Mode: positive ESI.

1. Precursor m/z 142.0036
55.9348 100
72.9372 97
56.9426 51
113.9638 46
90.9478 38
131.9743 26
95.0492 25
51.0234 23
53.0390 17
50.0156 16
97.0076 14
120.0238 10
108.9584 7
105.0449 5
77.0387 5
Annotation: Composition C6H5O2S+; not identified further. What was isolated is the M+1 isotope of that ion. Elutes at 0.8 min.

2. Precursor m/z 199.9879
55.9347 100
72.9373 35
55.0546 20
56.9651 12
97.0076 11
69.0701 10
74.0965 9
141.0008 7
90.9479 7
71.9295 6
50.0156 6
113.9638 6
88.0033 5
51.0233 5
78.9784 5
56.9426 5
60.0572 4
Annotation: Reads as iron adduct ion (FeC5H8N2O3+). (p = 0.50). Elutes at 2.1 min.

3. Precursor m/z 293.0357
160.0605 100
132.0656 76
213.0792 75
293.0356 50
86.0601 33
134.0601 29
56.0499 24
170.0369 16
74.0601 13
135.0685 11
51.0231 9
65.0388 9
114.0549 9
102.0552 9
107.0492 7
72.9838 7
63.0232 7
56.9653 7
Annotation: C10H14ClN2O4S+; most likely C10H13ClN2O4S as [M+H]+. No structure assigned. Likely class: Diazinanes. (p = 0.82). Elutes at 3.1 min.
Chance of each structure for C10H13ClN2O4S [M+H]+: O=S(=O)(O)Oc1ccc(N2CCNCC2)cc1Cl (in silico), p=8% | O=S(=O)(O)Oc1cc(N2CCNCC2)ccc1Cl (in silico), p=8% | none of these, p=84%
Peaks: 293.0356 = C10H14ClN2O4S+ precursor | 213.0792 = C10H14ClN2O+ (loss of SO3) | 170.0369 = C8H9ClNO+ | 160.0605 = C6H10NO4+ | 134.0601 = C8H8NO+ | 132.0656 = C5H10NO3+ | 114.0549 = C5H8NO2+ | 107.0492 = C7H7O+ | 102.0552 = C4H8NO2+ | 86.0601 = C4H8NO+ | 74.0601 = C3H8NO+ | 72.9838 = C3H2Cl+ | 65.0388 = C5H5+ | 63.0232 = C5H3+ | 56.0499 = C3H6N+ | 51.0231 = C4H3+

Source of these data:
Organism: Homo sapiens
Instrument: Q Exactive
Clinical group: first episode psychosis
Material: plasma
Title: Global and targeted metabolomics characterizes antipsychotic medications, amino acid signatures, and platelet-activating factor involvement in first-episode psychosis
